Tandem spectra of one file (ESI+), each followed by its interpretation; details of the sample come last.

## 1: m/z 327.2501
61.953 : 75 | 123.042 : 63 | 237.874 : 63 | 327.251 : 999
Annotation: Tentative composition C17H36NaO4+. This ion alone may not settle the call. The spectrum may be mixed. Eluted at 2.5 min. CE 30.

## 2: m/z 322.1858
57.070 : 747 C4H9+ | 63.927 : 231 | 71.086 : 999 C5H11+ | 83.085 : 296 C6H11+ | 85.101 : 870 C6H13+
99.044 : 268 C5H7O2+ | 308.770 : 244
Annotation: Tentative composition C14H28NO7+. This ion alone may not settle the call. Confidence 0.71. The spectrum may be mixed. Eluted at 2.5 min. CE 30.

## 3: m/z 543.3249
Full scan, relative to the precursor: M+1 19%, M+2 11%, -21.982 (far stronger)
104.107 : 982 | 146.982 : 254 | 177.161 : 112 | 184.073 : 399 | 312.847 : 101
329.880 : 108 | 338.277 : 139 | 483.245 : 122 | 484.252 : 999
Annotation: Ion formula C26H50NNaO7P+; adduct and structure open. Likely class: Glycerophospholipids. The selected precursor is its M+1 isotope peak. Confidence 0.97. Eluted at 2.5 min. CE 30.

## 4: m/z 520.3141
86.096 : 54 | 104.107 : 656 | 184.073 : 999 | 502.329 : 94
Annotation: Ranked ion formulas (unconfirmed): C29H43N3NaO4+ (90% of fragment height). Low-mass fragments fit 104.107 C5H14NO+, 86.096 C5H12N+. The spectrum may be mixed. Eluted at 2.5 min. CE 30.

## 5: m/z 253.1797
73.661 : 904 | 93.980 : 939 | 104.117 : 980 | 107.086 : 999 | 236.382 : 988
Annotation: Ion formula C15H25O3+; adduct and structure open. Much of the strong signal is not assigned to this ion. The spectrum may be mixed. Eluted at 2.5 min. CE 30.

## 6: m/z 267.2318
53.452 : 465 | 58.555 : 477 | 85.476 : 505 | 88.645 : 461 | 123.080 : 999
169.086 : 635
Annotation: Tentative composition C17H31O2+. Much of the strong signal is not assigned to this ion. The spectrum may be mixed. Eluted at 2.5 min. CE 30.

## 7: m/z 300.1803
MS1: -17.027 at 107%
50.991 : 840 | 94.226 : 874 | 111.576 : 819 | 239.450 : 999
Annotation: Tentative composition C15H26NO5+. A better scan would help confirm this. Much of the strong signal is not assigned to this ion. Eluted at 2.5 min. CE 30.

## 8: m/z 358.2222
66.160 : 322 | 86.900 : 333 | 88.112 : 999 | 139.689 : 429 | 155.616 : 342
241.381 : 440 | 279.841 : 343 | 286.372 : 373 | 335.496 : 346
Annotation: Tentative composition C18H32NO6+. This ion alone may not settle the call. Much of the strong signal is not assigned to this ion. The spectrum may be mixed. Eluted at 2.5 min. CE 30.

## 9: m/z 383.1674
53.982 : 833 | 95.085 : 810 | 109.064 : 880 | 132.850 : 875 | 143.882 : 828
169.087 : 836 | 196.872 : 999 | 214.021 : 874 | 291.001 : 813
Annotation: Ion formula C17H28NaO8+; adduct and structure open. This ion alone may not settle the call. The spectrum may be mixed. Eluted at 2.5 min. CE 30.

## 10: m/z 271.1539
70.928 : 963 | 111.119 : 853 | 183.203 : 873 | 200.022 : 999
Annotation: Tentative composition C14H23O5+. This ion alone may not settle the call. Much of the strong signal is not assigned to this ion. The spectrum may be mixed. Eluted at 2.5 min. CE 30.

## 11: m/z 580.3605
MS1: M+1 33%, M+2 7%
184.073 : 999 C5H15NO4P+ | 580.364 : 44 precursor
Annotation: A weak lead: PC 20:1;O, C28H54NO9P, [M+H]+. A better scan would help confirm this. Confidence 0.52. Eluted at 2.6 min. CE 30.

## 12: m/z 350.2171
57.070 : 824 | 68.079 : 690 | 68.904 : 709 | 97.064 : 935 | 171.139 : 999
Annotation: Tentative composition C16H32NO7+. A better scan would help confirm this. The spectrum may be mixed. Eluted at 2.6 min. CE 30.

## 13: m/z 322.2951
57.070 : 433 C4H9+ | 63.960 : 235 | 65.086 : 198 | 71.085 : 999 C5H11+ | 83.086 : 250 C6H11+
85.064 : 219 C5H9O+ | 85.101 : 497 C6H13+ | 86.957 : 217 | 99.044 : 223 C5H7O2+ | 102.989 : 188
Annotation: Ion C17H40NO4+, likely [M+NH4]+ of C17H36O4; structure open. Likely class: Organooxygen compounds. Confidence 0.80. The spectrum may be mixed. Eluted at 2.6 min. CE 30.
Structure candidates for C17H36O4 [M+NH4]+, most likely first: 2-[2-[2-(8-methyldecoxy)ethoxy]ethoxy]ethanol, CCC(C)CCCCCCCOCCOCCOCCO, p=0.07; 2-[2-(2-undecoxyethoxy)ethoxy]ethanol, CCCCCCCCCCCOCCOCCOCCO, p=0.05; none of these, p=0.88

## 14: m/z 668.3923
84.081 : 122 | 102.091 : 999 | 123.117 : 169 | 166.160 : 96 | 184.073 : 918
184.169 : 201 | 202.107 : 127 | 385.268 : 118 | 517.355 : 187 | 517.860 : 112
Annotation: Low-mass fragments fit 123.117 C9H15+, 102.091 C5H12NO+, 84.081 C5H10N+. The spectrum may be mixed. Eluted at 2.6 min. CE 30.

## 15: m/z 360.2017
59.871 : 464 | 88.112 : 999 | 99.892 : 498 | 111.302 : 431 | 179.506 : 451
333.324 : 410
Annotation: Tentative composition C17H30NO7+. A better scan would help confirm this. Much of the strong signal is not assigned to this ion. The spectrum may be mixed. Eluted at 2.6 min. CE 30.

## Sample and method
MS platform: Thermo Orbitrap ID-X Tribrid
Study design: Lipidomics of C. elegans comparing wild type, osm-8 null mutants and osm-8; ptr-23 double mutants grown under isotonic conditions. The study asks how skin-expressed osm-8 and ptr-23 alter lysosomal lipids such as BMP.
Run type: pooled QC
Method: positive mode lipidomics, C18
Run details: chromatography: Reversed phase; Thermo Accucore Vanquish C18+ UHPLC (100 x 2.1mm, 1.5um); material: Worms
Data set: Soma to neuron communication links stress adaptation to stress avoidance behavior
